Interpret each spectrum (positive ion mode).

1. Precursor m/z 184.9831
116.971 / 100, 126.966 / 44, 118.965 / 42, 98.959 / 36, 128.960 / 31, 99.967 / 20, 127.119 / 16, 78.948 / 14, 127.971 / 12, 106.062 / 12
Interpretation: Reads as inorganic or metal-containing ion. Estimated probability 0.80. Elutes at 11.2 min.

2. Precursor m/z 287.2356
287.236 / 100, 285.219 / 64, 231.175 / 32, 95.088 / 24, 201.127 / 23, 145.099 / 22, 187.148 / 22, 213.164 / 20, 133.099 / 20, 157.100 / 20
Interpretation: The ion is C20H31O+. Estimated probability 0.96. Elutes at 10.0 min.
Annotated peaks: 287.236 C20H31O+ precursor; 231.175 C16H23O+ loss of C4H8; 213.164 C16H21+ loss of C4H10O; 201.127 C14H17O+ loss of C6H14; 187.148 C14H19+; 157.100 C12H13+

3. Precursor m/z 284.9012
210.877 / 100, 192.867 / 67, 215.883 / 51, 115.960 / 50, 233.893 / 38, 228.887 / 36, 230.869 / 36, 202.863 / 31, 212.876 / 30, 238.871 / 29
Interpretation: Reads as inorganic or metal-containing ion. Estimated probability 0.80. Elutes at 12.8 min.

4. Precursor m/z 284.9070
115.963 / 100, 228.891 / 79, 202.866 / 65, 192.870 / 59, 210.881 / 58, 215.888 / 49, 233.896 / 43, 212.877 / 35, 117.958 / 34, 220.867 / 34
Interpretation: Reads as inorganic or metal-containing ion. Estimated probability 0.80. Elutes at 11.1 min.

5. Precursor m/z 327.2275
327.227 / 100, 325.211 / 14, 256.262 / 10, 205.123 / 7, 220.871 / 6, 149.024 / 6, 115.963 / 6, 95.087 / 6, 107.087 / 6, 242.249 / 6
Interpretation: Tentative composition C20H32NaO2+. This ion alone may not settle the call. Elutes at 10.1 min.

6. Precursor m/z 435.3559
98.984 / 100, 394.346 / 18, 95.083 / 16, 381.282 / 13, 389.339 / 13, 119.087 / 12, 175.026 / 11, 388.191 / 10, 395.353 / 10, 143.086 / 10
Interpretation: Tentatively Tris(2-ethylhexyl)phosphate, CCCCC(CC)COP(=O)(OCC(CC)CCCC)OCC(CC)CCCC (C24H51O4P, [M+H]+). Estimated probability 0.62. Elutes at 10.1 min.
Structure candidates for C24H51O4P [M+H]+, most likely first: Tris(2-ethylhexyl)phosphate, CCCCC(CC)COP(=O)(OCC(CC)CCCC)OCC(CC)CCCC, p=0.62; not listed, p=0.38
Annotated peaks: 119.087 C9H11+; 98.984 H4O4P+

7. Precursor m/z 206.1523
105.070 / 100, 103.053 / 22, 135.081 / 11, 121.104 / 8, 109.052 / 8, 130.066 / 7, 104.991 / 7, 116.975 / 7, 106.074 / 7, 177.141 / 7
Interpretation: Tentative composition C13H20NO+. Estimated probability 0.57. Elutes at 10.5 min.
Annotated peaks: 135.081 C9H11O+ loss of C4H9N; 105.070 C8H9+; 103.053 C8H7+

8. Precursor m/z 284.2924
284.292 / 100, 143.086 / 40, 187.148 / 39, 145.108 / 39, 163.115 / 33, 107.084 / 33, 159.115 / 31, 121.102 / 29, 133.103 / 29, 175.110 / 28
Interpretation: Tentative composition C18H38NO+. May be an in-source fragment. Some main peaks are unassigned, so the spectrum may be mixed. Elutes at 10.0 min.

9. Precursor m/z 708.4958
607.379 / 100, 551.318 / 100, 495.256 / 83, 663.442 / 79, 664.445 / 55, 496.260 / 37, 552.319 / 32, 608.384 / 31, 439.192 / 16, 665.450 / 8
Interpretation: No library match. Ranked ion formulas (unconfirmed): C40H71NO7P+ 0.14. Losses from the precursor: C2H7N to 663.442. Elutes at 11.6 min.

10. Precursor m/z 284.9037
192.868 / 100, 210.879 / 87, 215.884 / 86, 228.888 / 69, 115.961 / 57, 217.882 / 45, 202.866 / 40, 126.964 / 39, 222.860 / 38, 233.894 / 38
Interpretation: Reads as inorganic or metal-containing ion. Estimated probability 0.80. Elutes at 11.7 min.

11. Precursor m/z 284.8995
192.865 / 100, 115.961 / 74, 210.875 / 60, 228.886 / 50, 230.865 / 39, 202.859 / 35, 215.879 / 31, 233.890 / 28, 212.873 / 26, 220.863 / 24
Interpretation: Reads as inorganic or metal-containing ion. Estimated probability 0.80. Elutes at 13.4 min.

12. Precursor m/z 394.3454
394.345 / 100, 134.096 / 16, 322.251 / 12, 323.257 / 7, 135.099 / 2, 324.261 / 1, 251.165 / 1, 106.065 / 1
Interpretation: Likely DODPA, CC(C)(C)CC(C)(C)c1ccc(Nc2ccc(C(C)(C)CC(C)(C)C)cc2)cc1 (C28H43N, [M+H]+). Class: Benzene and substituted derivatives. Estimated probability 0.71. Elutes at 10.1 min.
Structure candidates for C28H43N [M+H]+, most likely first: DODPA, CC(C)(C)CC(C)(C)c1ccc(Nc2ccc(C(C)(C)CC(C)(C)C)cc2)cc1, p=0.71; CCCCCC(C)(C)c1ccc(Nc2ccc(C(C)(C)CCCCC)cc2)cc1, p=0.12; CCC(C)(C)C(C)(C)c1ccc(Nc2ccc(C(C)(C)C(C)(C)CC)cc2)cc1, p=0.04; not listed, p=0.13
Annotated peaks: 394.345 C28H44N+ precursor; 322.251 C23H32N+ from *C(C)(C)c1ccc(Nc2ccc(C(C)(C)CC(C)(C)C)cc2)cc1; 134.096 C9H12N+

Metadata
Source given for the study: environmental samples
Instrument: maXis
Preparation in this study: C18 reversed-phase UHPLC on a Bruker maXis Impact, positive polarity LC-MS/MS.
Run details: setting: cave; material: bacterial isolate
Study: Cave Bacteria Metabolic Profiling
